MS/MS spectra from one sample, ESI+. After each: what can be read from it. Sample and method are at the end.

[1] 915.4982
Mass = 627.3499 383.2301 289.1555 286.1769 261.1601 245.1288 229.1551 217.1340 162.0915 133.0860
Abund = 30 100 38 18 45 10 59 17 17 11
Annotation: Assigned ions: 289.1555 C16H21N2O3+, 261.1601 C15H21N2O2+, 229.1551 C11H21N2O3+. C48H67N8O10+; most likely C48H66N8O10 as [M+H]+. No structure assigned. Estimated probability 0.73. RT = 6.0 min

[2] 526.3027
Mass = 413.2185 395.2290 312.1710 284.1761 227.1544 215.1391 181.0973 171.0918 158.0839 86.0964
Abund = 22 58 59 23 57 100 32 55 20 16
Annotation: Fragments: 312.1710 C18H22N3O2+, 215.1391 C10H19N2O3+. Best ion formula, uncertain: C28H40N5O5+. Estimated probability 0.68. RT = 5.8 min

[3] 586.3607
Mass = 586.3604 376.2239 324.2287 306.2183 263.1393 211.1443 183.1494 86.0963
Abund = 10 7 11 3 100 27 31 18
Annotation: Peaks explained: 376.2239 C20H30N3O4+, 324.2287 C17H30N3O3+, 263.1393 C14H19N2O3+, 211.1443 C11H19N2O2+, 183.1494 C10H19N2O+, 86.0963 C5H12N+. Tentatively CC(C)CC(N)C(=O)N1CCCC1C(=O)NC(CC(C)C)C(=O)N1CCCC1C(=O)NC(Cc1ccccc1)C(=O)O or a related isomer (C31H47N5O6, [M+H]+). Estimated probability 0.52. RT = 5.9 min.
Candidates for C31H47N5O6 [M+H]+, with the chance of each: 0.34 CC(C)CC(N)C(=O)N1CCCC1C(=O)NC(CC(C)C)C(=O)N1CCCC1C(=O)NC(Cc1ccccc1)C(=O)O | 0.66 something else

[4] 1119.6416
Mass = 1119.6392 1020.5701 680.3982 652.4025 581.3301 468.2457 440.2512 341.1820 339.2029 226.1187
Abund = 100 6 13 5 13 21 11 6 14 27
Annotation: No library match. Formula: undetermined. RT = 5.4 min

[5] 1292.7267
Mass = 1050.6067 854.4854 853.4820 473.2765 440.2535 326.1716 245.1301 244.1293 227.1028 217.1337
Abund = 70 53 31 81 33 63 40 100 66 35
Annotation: Best ion formula, uncertain: C68H98N11O14+. This ion alone may not settle the call. Estimated probability 0.73. RT = 5.6 min

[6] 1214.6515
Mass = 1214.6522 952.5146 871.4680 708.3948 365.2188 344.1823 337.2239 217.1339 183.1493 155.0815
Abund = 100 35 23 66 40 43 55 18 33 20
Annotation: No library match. Formula: undetermined. Small ions: 155.0815 C7H11N2O2+. RT = 5.9 min

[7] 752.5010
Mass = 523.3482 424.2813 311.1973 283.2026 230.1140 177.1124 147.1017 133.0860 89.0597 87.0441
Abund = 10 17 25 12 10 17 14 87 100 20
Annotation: Assigned ions: 133.0860 C6H13O3+, 89.0597 C4H9O2+. C34H74NO16+; most likely C34H70O16 as [M+NH4]+. No structure assigned. Likely class: Organooxygen compounds. Estimated probability 0.79. RT = 6.0 min

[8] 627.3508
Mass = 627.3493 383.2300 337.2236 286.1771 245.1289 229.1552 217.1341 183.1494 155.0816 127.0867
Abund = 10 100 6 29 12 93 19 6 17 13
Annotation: Fragment formulas: 383.2300 C18H31N4O5+, 286.1771 C13H24N3O4+, 229.1552 C11H21N2O3+, 217.1341 C13H17N2O+, 155.0816 C7H11N2O2+, 127.0867 C6H11N2O+. [M+H]+ of C32H46N6O7; probably Isoleucine, L-prolyl-phenylalanyl-prolylglycyl-prolyl-, CCC(C)C(NC(=O)C1CCCN1C(=O)CNC(=O)C1CCCN1C(=O)C(Cc1ccccc1)NC(=O)C1CCCN1)C(=O)O or a near isomer. Likely class: Polypeptides. Estimated probability 0.72. RT = 6.2 min.
Candidates for C32H46N6O7 [M+H]+, with the chance of each: 0.72 Isoleucine, L-prolyl-phenylalanyl-prolylglycyl-prolyl-, CCC(C)C(NC(=O)C1CCCN1C(=O)CNC(=O)C1CCCN1C(=O)C(Cc1ccccc1)NC(=O)C1CCCN1)C(=O)O | 0.03 CC(C)CC(NC(=O)C1CCCN1C(=O)CNC(=O)C1CCCN1C(=O)C(Cc1ccccc1)NC(=O)C1CCCN1)C(=O)O (in silico) | 0.25 something else

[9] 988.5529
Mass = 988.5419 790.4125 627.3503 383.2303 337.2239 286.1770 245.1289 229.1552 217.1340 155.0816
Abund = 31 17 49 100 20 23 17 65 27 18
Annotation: Peaks explained: 229.1552 C11H21N2O3+, 217.1340 C13H17N2O+. C51H74N9O11+; most likely C51H73N9O11 as [M+H]+. No structure assigned. Estimated probability 0.80. RT = 5.6 min

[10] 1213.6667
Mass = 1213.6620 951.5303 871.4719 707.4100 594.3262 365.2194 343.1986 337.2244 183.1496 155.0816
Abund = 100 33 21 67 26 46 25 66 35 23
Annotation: Fragments: 337.2244 C17H29N4O3+, 183.1496 C10H19N2O+, 155.0816 C7H11N2O2+. Tentatively CCC(C)C(NC(=O)C1CCCN1C(=O)CNC(=O)C1CCCN1C(=O)C(Cc1ccccc1)NC(=O)C1CCCN1C(=O)C(Cc1ccc(O)cc1)NC(=O)C(NC(=O)C(N)CC(C)C)C(C)C)C(=O)N1CCCC1C(=O)NC(CC(N)=O)C(=O)O or a related isomer (C61H88N12O14, [M+H]+). Estimated probability 0.51. RT = 5.9 min

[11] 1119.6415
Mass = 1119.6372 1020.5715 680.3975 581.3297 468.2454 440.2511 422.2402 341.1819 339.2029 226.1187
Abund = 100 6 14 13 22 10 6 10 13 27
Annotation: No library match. Formula: undetermined. RT = 5.7 min

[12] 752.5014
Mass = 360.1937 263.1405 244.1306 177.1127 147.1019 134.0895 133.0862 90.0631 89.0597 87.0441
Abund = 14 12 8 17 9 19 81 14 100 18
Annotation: Fragment formulas: 177.1127 C8H17O4+, 147.1019 C7H15O3+, 133.0862 C6H13O3+, 89.0597 C4H9O2+, 87.0441 C4H7O2+. C34H74NO16+; most likely C34H70O16 as [M+NH4]+. No structure assigned. Likely class: Organooxygen compounds. Estimated probability 0.79. RT = 6.0 min

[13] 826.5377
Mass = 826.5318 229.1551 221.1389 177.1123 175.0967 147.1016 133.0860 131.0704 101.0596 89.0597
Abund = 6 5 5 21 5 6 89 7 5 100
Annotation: Fragment formulas: 177.1123 C8H17O4+, 133.0860 C6H13O3+, 89.0597 C4H9O2+. C37H80NO18+; most likely C37H76O18 as [M+NH4]+. No structure assigned. Likely class: Organooxygen compounds. Estimated probability 0.75. RT = 5.7 min.
Candidates for C37H76O18 [M+NH4]+, with the chance of each: 0.30 CCCOCCOCCOCCOCCOCCOCCOCCOCCOCCOCCOCCOCCOCCOCCOCCOCCOCCO | 0.70 something else

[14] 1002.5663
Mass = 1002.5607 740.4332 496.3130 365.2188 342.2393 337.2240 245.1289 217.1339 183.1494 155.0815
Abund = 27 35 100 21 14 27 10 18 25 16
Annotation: Assigned ions: 337.2240 C17H29N4O3+, 245.1289 C14H17N2O2+, 217.1339 C13H17N2O+, 183.1494 C10H19N2O+, 155.0815 C7H11N2O2+. C52H76N9O11+; most likely C52H75N9O11 as [M+H]+. No structure assigned. Estimated probability 0.79. RT = 6.2 min

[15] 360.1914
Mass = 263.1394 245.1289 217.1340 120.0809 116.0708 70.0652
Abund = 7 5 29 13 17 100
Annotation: Assigned ions: 217.1340 C13H17N2O+, 120.0809 C8H10N+, 116.0708 C5H10NO2+, 70.0652 C4H8N+. [M+H]+ of C19H25N3O4; probably Pro-Phe-Pro, O=C(NC(Cc1ccccc1)C(=O)N1CCCC1C(=O)O)C1CCCN1 or a near isomer. Likely class: Polypeptides. Estimated probability 0.75. RT = 5.5 min.
Candidates for C19H25N3O4 [M+H]+, with the chance of each: 0.75 Pro-Phe-Pro, O=C(NC(Cc1ccccc1)C(=O)N1CCCC1C(=O)O)C1CCCN1 | 0.05 Phe-Pro-Pro, NC(Cc1ccccc1)C(=O)N1CCCC1C(=O)N1CCCC1C(=O)O | 0.20 something else

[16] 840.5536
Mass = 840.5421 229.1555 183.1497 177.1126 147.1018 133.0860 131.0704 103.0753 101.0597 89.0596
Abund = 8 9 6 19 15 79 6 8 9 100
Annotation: Main product ions: 177.1126 C8H17O4+, 133.0860 C6H13O3+, 89.0596 C4H9O2+. Best ion formula, uncertain: C38H82NO18+. Estimated probability 0.57. RT = 6.1 min

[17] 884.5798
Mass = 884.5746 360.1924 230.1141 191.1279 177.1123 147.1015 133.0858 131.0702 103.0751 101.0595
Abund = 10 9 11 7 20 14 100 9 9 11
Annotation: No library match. Formula: undetermined. Small ions: 147.1015 C7H15O3+, 133.0858 C6H13O3+, 131.0702 C6H11O3+. RT = 6.2 min

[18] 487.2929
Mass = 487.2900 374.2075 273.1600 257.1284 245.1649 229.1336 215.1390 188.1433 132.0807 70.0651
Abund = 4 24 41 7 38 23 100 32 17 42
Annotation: C26H39N4O5+; most likely C26H38N4O5 as [M+H]+. No structure assigned. Estimated probability 0.78. RT = 6.1 min

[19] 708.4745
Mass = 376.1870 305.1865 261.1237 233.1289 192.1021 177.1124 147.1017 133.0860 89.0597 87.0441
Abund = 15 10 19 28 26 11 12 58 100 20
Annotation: Best ion formula, uncertain: C32H70NO15+. Likely class: Organooxygen compounds. This scan alone may not settle the call. Estimated probability 0.86. RT = 5.8 min

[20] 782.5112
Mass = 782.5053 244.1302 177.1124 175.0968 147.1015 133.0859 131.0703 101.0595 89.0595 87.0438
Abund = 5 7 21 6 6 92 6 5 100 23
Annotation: Fragments: 133.0859 C6H13O3+, 89.0595 C4H9O2+. Best ion formula, uncertain: C35H76NO17+. Estimated probability 0.63. RT = 5.7 min

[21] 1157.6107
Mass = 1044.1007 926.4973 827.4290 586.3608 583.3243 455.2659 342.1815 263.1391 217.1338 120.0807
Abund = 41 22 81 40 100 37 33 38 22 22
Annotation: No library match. Formula: undetermined. Small ions: 120.0807 C8H10N+. RT = 5.9 min

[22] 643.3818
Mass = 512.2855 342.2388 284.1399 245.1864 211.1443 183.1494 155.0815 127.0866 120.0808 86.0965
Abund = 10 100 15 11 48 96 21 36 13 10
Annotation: Fragments: 342.2388 C17H32N3O4+, 211.1443 C11H19N2O2+, 183.1494 C10H19N2O+. Tentatively CCC(C)C(NC(=O)C1CCCN1C(=O)C(Cc1ccccc1)NC(=O)C1CCCN1C(=O)CN)C(=O)NC(CC(C)C)C(=O)O or a related isomer (C33H50N6O7, [M+H]+). Likely class: Polypeptides. Estimated probability 0.51. RT = 5.8 min.
Candidates for C33H50N6O7 [M+H]+, with the chance of each: 0.18 CCC(C)C(NC(=O)C1CCCN1C(=O)C(Cc1ccccc1)NC(=O)C1CCCN1C(=O)CN)C(=O)NC(CC(C)C)C(=O)O | 0.10 CCC(C)C(NC(=O)C(NC(=O)C1CCCN1C(=O)C(Cc1ccccc1)NC(=O)C1CCCN1C(=O)CN)C(C)CC)C(=O)O | 0.03 CC(C)CC(NC(=O)C(CC(C)C)NC(=O)C1CCCN1C(=O)C(Cc1ccccc1)NC(=O)C1CCCN1C(=O)CN)C(=O)O (in silico) | 0.69 something else

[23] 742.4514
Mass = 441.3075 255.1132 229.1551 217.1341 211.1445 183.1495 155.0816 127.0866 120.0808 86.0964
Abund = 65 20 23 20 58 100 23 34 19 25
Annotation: Peaks explained: 441.3075 C22H41N4O5+, 211.1445 C11H19N2O2+, 183.1495 C10H19N2O+, 155.0816 C7H11N2O2+, 127.0866 C6H11N2O+, 86.0964 C5H12N+. Tentatively CCC(C)C(NC(=O)C1CCCN1C(=O)C(Cc1ccccc1)NC(=O)C1CCCN1C(=O)CN)C(=O)NC(CC(C)C)C(=O)NC(C(=O)O)C(C)C or a related isomer (C38H59N7O8, [M+H]+). Likely class: Polypeptides. Estimated probability 0.51. RT = 6.1 min.
Candidates for C38H59N7O8 [M+H]+, with the chance of each: 0.19 CCC(C)C(NC(=O)C1CCCN1C(=O)C(Cc1ccccc1)NC(=O)C1CCCN1C(=O)CN)C(=O)NC(CC(C)C)C(=O)NC(C(=O)O)C(C)C | 0.19 CCC(C)C(NC(=O)C(NC(=O)C1CCCN1C(=O)C(Cc1ccccc1)NC(=O)C1CCCN1C(=O)CN)C(C)CC)C(=O)NC(C(=O)O)C(C)C | 0.62 something else

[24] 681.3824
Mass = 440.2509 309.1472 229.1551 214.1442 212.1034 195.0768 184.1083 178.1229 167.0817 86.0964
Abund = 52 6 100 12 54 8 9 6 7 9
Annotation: Assigned ions: 229.1551 C11H21N2O3+, 214.1442 C11H20NO3+, 212.1034 C9H14N3O3+, 184.1083 C8H14N3O2+. C32H53N6O10+; most likely C32H52N6O10 as [M+H]+. No structure assigned. Estimated probability 0.90. RT = 5.4 min

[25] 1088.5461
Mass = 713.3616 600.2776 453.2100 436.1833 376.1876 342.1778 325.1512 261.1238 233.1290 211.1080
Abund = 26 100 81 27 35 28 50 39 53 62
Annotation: Assigned ions: 261.1238 C14H17N2O3+, 233.1290 C13H17N2O2+, 211.1080 C10H15N2O3+. Best ion formula, uncertain: C53H74N11O14+. Estimated probability 0.51. RT = 5.8 min

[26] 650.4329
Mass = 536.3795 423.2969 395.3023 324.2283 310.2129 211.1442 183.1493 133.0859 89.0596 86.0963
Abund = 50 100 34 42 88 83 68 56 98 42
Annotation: Ion formula C29H64NO14+; adduct and structure open. Likely class: Organooxygen compounds. This scan alone may not settle the call. Estimated probability 0.94. RT = 5.4 min

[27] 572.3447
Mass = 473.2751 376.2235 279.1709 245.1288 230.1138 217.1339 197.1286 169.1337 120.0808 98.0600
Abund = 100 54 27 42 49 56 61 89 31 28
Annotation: Fragment formulas: 473.2751 C25H37N4O5+, 376.2235 C20H30N3O4+, 230.1138 C9H16N3O4+, 217.1339 C13H17N2O+, 197.1286 C10H17N2O2+, 169.1337 C9H17N2O+. Tentatively CC(C)CC(NC(=O)C(Cc1ccccc1)NC(=O)C1CCCN1C(=O)C1CCCN1C(=O)C(N)C(C)C)C(=O)O or a related isomer (C30H45N5O6, [M+H]+). Likely class: Polypeptides. Estimated probability 0.55. RT = 5.5 min.
Candidates for C30H45N5O6 [M+H]+, with the chance of each: 0.55 CC(C)CC(NC(=O)C(Cc1ccccc1)NC(=O)C1CCCN1C(=O)C1CCCN1C(=O)C(N)C(C)C)C(=O)O | 0.05 CCC(C)C(NC(=O)C(Cc1ccccc1)NC(=O)C1CCCN1C(=O)C1CCCN1C(=O)C(N)C(C)C)C(=O)O (in silico) | 0.40 something else

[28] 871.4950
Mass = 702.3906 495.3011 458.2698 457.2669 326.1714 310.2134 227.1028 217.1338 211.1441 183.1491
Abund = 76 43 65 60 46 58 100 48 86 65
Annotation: C43H67N8O11+; most likely C43H66N8O11 as [M+H]+. No structure assigned. This scan alone may not settle the call. Estimated probability 0.90. RT = 5.4 min

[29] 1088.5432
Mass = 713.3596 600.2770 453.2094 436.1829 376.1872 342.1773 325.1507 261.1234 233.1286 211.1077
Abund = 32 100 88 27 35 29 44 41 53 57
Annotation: Fragment formulas: 261.1234 C14H17N2O3+, 233.1286 C13H17N2O2+, 211.1077 C10H15N2O3+. Best ion formula, uncertain: C53H74N11O14+. Estimated probability 0.51. RT = 6.0 min

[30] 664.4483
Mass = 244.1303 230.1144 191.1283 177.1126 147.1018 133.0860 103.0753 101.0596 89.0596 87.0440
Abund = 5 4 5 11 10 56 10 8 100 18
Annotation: Fragment formulas: 133.0860 C6H13O3+, 89.0596 C4H9O2+. Best ion formula, uncertain: C30H66NO14+. Estimated probability 0.75. RT = 5.7 min

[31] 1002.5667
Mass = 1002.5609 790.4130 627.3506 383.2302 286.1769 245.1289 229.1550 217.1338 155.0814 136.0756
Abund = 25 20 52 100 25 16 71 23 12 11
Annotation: Fragments: 245.1289 C14H17N2O2+, 229.1550 C11H21N2O3+, 217.1338 C13H17N2O+. C52H76N9O11+; most likely C52H75N9O11 as [M+H]+. No structure assigned. Estimated probability 0.80. RT = 5.8 min

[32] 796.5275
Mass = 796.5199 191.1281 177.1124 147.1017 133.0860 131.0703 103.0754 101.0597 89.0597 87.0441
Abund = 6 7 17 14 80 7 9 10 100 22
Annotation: Assigned ions: 133.0860 C6H13O3+, 89.0597 C4H9O2+, 87.0441 C4H7O2+. C36H78NO17+; most likely C36H74O17 as [M+NH4]+. No structure assigned. Likely class: Organooxygen compounds. Estimated probability 0.77. RT = 6.0 min

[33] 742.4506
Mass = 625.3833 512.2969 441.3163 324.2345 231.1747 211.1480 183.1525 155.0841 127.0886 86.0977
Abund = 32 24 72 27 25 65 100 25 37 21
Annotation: Peaks explained: 324.2345 C11H30N7O4+, 231.1747 C16H23O+, 211.1480 C16H19+. Ion formula C38H60N7O8+; adduct and structure open. Estimated probability 0.96. RT = 6.0 min

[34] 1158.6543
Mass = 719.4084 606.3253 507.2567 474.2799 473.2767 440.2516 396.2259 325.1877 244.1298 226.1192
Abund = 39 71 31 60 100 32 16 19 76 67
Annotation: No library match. Formula: undetermined. RT = 5.5 min

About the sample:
Sample origin: Escherichia coli
MS platform: Orbitrap ID-X
Extract: XAD resin
Medium: LB
Method: Orbitrap ID-X LC-MS/MS
Data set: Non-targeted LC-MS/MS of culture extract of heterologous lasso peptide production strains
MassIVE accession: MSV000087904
